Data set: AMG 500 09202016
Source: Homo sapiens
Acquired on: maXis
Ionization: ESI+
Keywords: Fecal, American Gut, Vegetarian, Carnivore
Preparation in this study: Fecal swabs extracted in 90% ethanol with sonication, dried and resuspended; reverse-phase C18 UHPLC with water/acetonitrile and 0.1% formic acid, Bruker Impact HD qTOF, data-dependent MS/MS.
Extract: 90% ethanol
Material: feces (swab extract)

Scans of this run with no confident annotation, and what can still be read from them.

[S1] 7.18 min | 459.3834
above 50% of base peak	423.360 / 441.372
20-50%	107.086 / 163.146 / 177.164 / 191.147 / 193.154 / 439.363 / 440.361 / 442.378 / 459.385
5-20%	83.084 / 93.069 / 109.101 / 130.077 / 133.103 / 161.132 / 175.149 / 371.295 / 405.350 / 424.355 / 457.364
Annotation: The ion is C30H51O3+.

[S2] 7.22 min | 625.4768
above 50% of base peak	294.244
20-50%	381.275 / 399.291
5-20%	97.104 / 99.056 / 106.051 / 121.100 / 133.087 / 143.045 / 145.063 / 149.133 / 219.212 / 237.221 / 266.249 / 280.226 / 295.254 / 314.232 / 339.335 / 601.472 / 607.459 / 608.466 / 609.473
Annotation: Low-mass fragments fit 149.133 C11H17+, 143.045 C5H7N2O3+, 133.087 C6H13O3+, 106.051 C3H8NO3+, 99.056 C4H7N2O+.

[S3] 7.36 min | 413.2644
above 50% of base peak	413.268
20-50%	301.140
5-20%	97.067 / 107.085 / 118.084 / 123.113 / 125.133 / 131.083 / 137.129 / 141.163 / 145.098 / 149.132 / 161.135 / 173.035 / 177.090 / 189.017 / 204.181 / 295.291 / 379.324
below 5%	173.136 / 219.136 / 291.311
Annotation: Low-mass fragments fit 141.163 C10H21+, 125.133 C9H17+, 107.085 C8H11+.

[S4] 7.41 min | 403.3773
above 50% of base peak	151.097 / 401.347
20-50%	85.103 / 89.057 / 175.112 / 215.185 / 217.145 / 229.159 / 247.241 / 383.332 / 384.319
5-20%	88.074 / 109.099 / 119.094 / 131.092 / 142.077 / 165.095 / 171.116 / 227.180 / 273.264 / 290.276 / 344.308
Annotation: Tentative composition C24H51O4+. A better scan would help confirm this. Much of the strong signal is not assigned to this ion.

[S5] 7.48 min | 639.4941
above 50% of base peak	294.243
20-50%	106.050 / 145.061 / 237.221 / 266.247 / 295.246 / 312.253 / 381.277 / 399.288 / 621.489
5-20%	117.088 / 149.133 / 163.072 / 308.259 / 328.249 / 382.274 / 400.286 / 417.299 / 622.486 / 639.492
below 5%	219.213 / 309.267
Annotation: Low-mass fragments fit 149.133 C11H17+, 145.061 C5H9N2O3+, 106.050 C3H8NO3+. Tentative formulas, best first: C36H67N2O7+, score 0.09.

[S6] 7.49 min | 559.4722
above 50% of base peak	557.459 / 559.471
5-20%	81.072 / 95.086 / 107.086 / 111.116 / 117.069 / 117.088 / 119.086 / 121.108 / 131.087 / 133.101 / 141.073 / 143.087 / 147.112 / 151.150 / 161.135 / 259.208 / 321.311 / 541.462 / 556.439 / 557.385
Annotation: Losses from the precursor: H2O to 541.462. Low-mass fragments fit 151.150 C11H19+, 131.087 C10H11+, 119.086 C9H11+, 107.086 C8H11+, 95.086 C7H11+.

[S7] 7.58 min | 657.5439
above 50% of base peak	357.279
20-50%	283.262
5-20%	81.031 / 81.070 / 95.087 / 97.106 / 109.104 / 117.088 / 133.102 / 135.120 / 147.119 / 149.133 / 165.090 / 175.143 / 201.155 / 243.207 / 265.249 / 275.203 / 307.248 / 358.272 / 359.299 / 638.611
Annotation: Low-mass fragments fit 149.133 C11H17+, 133.102 C10H13+, 81.070 C6H9+.

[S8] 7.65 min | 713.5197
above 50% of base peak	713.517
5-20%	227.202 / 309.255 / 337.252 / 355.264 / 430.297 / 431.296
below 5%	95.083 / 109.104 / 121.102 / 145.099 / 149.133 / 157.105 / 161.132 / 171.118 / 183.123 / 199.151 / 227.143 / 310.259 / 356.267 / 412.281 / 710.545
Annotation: The ion is C38H74NaO10+. This ion alone may not settle the call. Estimated probability 0.93.
Assigned peaks: 121.102 C9H13+ | 149.133 C11H17+ | 161.132 C12H17+ | 171.118 C13H15+ | 227.143 C16H19O+ | 227.202 C14H27O2+ | 355.264 C24H35O2+

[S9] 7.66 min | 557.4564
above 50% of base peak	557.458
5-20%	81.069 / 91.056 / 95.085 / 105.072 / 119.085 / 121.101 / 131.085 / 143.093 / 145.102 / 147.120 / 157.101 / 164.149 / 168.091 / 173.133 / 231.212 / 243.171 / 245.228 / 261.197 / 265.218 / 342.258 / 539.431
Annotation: Tentative composition C36H61O4+.

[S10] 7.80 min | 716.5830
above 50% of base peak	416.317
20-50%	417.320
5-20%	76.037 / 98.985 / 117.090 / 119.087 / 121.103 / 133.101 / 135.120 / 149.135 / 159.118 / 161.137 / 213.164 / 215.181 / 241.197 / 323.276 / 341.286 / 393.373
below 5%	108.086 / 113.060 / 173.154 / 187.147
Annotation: C44H78NO6+; most likely C44H77NO6 as [M+H]+. No structure assigned. Likely class: Steroids and steroid derivatives. Estimated probability 0.86.
Assigned peaks: 113.060 C6H9O2+ | 133.101 C10H13+ | 159.118 C12H15+ | 173.154 C10H21O2+ | 213.164 C16H21+ | 215.181 C16H23+ | 241.197 C18H25+ | 323.276 C24H35+ | 341.286 C24H37O+ | 393.373 C26H49O2+ | 416.317 C26H42NO3+
Ranked candidates for C44H77NO6 [M+H]+: 17% CCCCCCC(O)CCCCCCCCCCC(=O)OC1CCC2(C)C(CCC3C2CCC2(C)C(C(C)CCC(=O)NCC(=O)O)CCC32)C1 (in silico) | 83% not listed

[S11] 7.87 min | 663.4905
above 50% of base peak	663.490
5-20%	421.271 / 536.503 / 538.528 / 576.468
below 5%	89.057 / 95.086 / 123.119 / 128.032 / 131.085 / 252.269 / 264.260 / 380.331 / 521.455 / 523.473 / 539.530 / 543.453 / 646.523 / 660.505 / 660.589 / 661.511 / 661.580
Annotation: Low-mass fragments fit 131.085 C10H11+, 95.086 C7H11+.

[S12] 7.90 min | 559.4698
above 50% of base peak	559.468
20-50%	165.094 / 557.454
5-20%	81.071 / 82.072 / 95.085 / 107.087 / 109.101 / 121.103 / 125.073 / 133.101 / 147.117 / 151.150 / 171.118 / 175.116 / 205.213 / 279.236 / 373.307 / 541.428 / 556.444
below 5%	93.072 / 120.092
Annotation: Tentative composition C34H64NaO4+. A better scan would help confirm this.

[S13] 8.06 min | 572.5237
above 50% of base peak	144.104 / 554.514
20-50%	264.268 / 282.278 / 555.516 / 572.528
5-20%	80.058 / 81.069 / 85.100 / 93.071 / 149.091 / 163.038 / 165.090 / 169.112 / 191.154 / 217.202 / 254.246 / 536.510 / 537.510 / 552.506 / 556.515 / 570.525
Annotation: The ion is C34H70NO5+. A better scan would help confirm this.

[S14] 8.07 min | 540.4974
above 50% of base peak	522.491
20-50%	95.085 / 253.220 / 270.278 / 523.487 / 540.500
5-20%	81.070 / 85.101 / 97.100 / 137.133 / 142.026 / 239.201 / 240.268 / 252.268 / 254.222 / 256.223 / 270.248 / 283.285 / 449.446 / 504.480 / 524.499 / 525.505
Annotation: Tentative composition C33H66NO4+. Estimated probability 0.60.
Assigned peaks: 81.070 C6H9+ | 85.101 C6H13+ | 137.133 C10H17+ | 239.201 C15H27O2+ | 240.268 C16H34N+ | 252.268 C17H34N+ | 270.278 C17H36NO+ | 504.480 C33H62NO2+ (2 H2O lost) | 522.491 C33H64NO3+ (H2O lost) | 540.500 precursor

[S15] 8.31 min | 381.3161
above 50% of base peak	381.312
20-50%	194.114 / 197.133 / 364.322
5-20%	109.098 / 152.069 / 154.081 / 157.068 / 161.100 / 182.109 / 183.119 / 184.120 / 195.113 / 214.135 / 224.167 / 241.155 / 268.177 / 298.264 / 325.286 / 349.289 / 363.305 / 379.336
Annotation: Losses from the precursor: H2O to 363.305, CH4O to 349.289.

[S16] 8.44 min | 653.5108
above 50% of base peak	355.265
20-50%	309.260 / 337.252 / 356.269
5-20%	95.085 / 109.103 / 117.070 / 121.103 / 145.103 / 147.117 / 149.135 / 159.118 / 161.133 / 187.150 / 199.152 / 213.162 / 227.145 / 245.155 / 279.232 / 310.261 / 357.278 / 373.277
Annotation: C42H69O5+; most likely C42H68O5 as [M+H]+. No structure assigned. Likely class: Steroids and steroid derivatives. Estimated probability 0.89.
Assigned peaks: 117.070 C9H9+ | 145.103 C11H13+ | 147.117 C11H15+ | 159.118 C12H15+ | 161.133 C12H17+ | 187.150 C14H19+ | 227.145 C16H19O+ | 245.155 C16H21O2+ | 279.232 C18H31O2+ | 309.260 C23H33+ | 337.252 C24H33O+ | 355.265 C24H35O2+ | 357.278 C24H37O2+
Ranked candidates for C42H68O5 [M+H]+: 21% CCCCCC=CCC=CCCCCCCCC(=O)OC1CCC2(C)C(CCC3C2CC(=O)C2(C)C(C(C)CCC(=O)O)CCC32)C1 (in silico) | 79% not listed

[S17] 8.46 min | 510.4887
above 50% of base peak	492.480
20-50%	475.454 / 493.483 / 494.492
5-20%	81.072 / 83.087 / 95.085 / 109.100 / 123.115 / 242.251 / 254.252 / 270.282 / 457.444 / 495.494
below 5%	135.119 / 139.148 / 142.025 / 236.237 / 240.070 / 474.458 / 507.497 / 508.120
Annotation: C32H64NO3+; most likely C32H63NO3 as [M+H]+. No structure assigned. A better scan would help confirm this. Estimated probability 0.85.
Assigned peaks: 83.087 C6H11+ | 139.148 C10H19+ | 236.237 C16H30N+ | 457.444 C32H57O+ (2 H2O + NH3 lost) | 475.454 C32H59O2+ (H2O + NH3 lost) | 492.480 C32H62NO2+ (H2O lost)

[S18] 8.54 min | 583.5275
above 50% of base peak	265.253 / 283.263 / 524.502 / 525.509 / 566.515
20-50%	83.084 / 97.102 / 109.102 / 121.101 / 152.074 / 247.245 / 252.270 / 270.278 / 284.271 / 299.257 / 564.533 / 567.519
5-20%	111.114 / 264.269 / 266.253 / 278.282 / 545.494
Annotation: C36H71O5+; most likely C36H70O5 as [M+H]+. No structure assigned. Much of the strong signal is not assigned to this ion.

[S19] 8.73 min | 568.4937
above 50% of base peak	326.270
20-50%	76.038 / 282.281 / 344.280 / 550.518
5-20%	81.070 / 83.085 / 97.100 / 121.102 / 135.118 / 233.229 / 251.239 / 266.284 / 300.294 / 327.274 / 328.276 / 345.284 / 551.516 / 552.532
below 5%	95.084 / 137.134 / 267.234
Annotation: Tentatively CC(C)CCCCCCCCCCCC(=O)OC(CCCCCCCCCCCC(C)C)CC(=O)NCC(=O)O or a related isomer (C34H65NO5, [M+H]+). Likely class: Carboxylic acids and derivatives. Estimated probability 0.54.
Assigned peaks: 81.070 C6H9+ | 83.085 C6H11+ | 121.102 C9H13+ | 135.118 C10H15+ | 251.239 C17H31O+ | 266.284 C18H36N+ | 267.234 C17H31O2+ | 282.281 C18H36NO+ | 326.270 C19H36NO3+ | 344.280 C19H38NO4+
Ranked candidates for C34H65NO5 [M+H]+: 54% CC(C)CCCCCCCCCCCC(=O)OC(CCCCCCCCCCCC(C)C)CC(=O)NCC(=O)O | 5% CCCCCCCCCCCCCCC(CC(=O)NCC(=O)O)OC(=O)CCCCCCCCCCCC(C)C | 41% not listed

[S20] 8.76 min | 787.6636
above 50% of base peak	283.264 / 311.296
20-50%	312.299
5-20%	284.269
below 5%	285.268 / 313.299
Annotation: Tentatively CCCCCCCCCCCCCCCCCC(=O)OCCOCCOCCOCCOCCOCCOC(=O)CCCCCCCCCCCCCCC or a related isomer (C46H90O9, [M+H]+). Estimated probability 0.65.
Assigned peaks: 283.264 C18H35O2+ | 311.296 C20H39O2+
Ranked candidates for C46H90O9 [M+H]+: 65% CCCCCCCCCCCCCCCCCC(=O)OCCOCCOCCOCCOCCOCCOC(=O)CCCCCCCCCCCCCCC | 35% not listed

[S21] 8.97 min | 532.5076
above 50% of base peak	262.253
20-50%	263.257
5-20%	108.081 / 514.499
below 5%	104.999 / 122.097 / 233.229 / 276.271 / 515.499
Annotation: A weak lead: Cer 35:2;O2, C35H67NO3, [M+H-H2O]+. Estimated probability 0.58.
Assigned peaks: 108.081 C7H10N+ | 262.253 C18H32N+ | 514.499 C35H64NO+ (H2O lost)

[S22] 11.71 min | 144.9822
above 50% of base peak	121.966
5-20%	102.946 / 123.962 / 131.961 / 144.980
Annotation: Tentative composition C2H7ClO3P+. Much of the strong signal is not assigned to this ion.

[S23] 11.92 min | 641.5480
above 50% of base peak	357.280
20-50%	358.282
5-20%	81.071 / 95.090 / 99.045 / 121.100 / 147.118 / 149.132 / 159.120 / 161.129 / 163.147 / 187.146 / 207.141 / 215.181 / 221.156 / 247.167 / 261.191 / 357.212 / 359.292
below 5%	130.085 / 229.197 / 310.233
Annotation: Tentative composition C42H73O4+. A better scan would help confirm this. Estimated probability 0.73.
Assigned peaks: 81.071 C6H9+ | 99.045 C5H7O2+ | 147.118 C11H15+ | 215.181 C16H23+ | 229.197 C17H25+ | 357.280 C24H37O2+

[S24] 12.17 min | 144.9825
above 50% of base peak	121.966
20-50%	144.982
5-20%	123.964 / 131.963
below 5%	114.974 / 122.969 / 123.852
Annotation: Likely inorganic or metal-containing ion. Estimated probability 0.80.
